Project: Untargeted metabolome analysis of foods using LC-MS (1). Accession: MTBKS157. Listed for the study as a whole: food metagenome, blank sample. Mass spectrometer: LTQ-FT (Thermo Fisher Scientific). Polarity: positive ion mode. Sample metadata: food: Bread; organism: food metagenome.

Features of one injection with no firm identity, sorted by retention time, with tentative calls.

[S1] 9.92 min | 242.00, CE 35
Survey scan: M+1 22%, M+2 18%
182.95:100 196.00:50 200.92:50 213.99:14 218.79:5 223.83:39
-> Reads as inorganic or metal-containing ion. (p = 0.65)

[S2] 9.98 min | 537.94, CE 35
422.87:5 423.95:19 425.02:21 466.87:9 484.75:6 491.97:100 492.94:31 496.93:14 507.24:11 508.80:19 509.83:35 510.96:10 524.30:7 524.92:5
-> Reads as inorganic or metal-containing ion. (p = 0.65)

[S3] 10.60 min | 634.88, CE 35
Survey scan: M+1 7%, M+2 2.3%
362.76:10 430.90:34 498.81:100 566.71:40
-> Reads as inorganic or metal-containing ion. (p = 0.65)

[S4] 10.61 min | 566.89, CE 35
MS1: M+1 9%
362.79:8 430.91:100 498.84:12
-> Reads as inorganic or metal-containing ion. A better scan would help confirm this. (p = 0.78)

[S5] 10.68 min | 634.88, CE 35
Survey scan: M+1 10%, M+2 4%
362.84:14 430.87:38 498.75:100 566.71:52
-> Reads as inorganic or metal-containing ion. (p = 0.65)

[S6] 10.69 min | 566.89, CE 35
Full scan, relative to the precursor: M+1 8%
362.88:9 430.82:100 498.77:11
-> Reads as inorganic or metal-containing ion. (p = 0.65)

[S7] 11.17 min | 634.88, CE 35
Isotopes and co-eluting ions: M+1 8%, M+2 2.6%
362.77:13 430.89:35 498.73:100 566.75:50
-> Reads as inorganic or metal-containing ion. (p = 0.65)

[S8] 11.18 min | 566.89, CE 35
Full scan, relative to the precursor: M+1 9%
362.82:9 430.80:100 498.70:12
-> Reads as inorganic or metal-containing ion. (p = 0.65)

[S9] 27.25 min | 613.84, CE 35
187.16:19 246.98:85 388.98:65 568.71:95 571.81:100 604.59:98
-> Reads as inorganic or metal-containing ion. (p = 0.65)

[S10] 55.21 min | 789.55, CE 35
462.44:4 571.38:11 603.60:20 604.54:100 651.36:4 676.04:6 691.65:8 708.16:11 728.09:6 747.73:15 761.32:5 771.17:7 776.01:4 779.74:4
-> Likely the lipid PS 36:2 (C42H78NO10P, [M+H]+). The selected precursor is its M+1 isotope peak. (p = 0.78)

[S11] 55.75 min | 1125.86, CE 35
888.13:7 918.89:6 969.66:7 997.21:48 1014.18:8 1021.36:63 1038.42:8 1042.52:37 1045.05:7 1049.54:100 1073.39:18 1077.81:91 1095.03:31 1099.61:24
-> Reads as multiply charged ion. Another ion of the same compound would help confirm this. (p = 0.90) The spectrum may be mixed.

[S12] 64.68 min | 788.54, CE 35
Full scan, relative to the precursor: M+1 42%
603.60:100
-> Ion formula probably C42H77NO10P+. The selected precursor is its M+2 isotope peak.

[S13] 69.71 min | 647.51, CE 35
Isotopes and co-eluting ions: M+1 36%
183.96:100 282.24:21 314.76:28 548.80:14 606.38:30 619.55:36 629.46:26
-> Reads as inorganic or metal-containing ion. (p = 0.65)

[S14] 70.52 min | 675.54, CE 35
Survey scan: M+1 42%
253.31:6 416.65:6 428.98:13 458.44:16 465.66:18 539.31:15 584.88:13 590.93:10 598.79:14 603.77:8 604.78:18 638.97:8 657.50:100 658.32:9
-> Reads as inorganic or metal-containing ion. (p = 0.65)

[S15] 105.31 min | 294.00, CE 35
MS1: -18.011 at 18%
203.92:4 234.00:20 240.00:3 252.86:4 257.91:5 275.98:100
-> Reads as inorganic or metal-containing ion. (p = 0.80)

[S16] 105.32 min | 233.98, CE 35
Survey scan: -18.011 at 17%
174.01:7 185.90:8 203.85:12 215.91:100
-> Reads as inorganic or metal-containing ion. (p = 0.65)

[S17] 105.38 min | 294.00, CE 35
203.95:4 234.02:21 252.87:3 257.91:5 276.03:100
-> Reads as inorganic or metal-containing ion. A better scan would help confirm this. (p = 0.76)

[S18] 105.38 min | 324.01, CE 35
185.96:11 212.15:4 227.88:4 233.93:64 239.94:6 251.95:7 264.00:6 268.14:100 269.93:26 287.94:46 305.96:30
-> Reads as inorganic or metal-containing ion. (p = 0.65)

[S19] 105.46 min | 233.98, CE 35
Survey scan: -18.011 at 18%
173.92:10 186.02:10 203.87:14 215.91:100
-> Reads as inorganic or metal-containing ion. (p = 0.65)

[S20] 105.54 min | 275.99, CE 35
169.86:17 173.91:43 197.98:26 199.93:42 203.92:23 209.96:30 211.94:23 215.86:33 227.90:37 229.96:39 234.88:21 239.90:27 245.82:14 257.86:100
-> Reads as inorganic or metal-containing ion. (p = 0.65)

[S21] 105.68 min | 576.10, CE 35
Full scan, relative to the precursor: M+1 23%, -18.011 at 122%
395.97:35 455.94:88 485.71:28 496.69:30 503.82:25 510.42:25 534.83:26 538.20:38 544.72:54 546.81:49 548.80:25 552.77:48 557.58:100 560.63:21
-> Reads as inorganic or metal-containing ion. (p = 0.65)

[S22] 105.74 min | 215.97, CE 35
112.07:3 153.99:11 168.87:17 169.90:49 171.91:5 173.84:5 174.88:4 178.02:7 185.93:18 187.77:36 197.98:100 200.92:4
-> Reads as inorganic or metal-containing ion. (p = 0.65)

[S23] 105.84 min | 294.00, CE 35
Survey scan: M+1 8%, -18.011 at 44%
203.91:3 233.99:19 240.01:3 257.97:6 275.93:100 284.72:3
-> Reads as inorganic or metal-containing ion. (p = 0.65)

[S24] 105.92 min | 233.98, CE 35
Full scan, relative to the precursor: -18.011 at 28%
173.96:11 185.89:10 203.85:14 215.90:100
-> Reads as inorganic or metal-containing ion. (p = 0.65)

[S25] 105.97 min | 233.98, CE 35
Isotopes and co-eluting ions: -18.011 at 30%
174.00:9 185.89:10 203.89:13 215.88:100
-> Reads as inorganic or metal-containing ion. (p = 0.65)

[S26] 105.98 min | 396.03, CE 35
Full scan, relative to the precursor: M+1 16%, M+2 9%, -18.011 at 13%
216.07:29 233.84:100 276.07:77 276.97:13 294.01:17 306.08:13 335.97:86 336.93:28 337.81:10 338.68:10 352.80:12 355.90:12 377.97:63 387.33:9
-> Reads as inorganic or metal-containing ion. (p = 0.65)

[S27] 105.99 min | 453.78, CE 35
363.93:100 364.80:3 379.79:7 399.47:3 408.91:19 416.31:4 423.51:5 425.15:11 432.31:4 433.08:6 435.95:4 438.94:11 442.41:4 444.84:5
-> Reads as inorganic or metal-containing ion. (p = 0.65)

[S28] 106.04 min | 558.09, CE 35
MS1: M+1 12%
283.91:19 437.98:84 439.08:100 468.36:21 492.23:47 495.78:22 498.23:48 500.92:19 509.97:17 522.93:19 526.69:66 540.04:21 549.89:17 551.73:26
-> Reads as inorganic or metal-containing ion. (p = 0.65)

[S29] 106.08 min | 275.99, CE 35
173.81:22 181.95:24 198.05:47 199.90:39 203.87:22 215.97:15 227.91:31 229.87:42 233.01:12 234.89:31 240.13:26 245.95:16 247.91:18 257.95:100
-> Reads as inorganic or metal-containing ion. (p = 0.65)
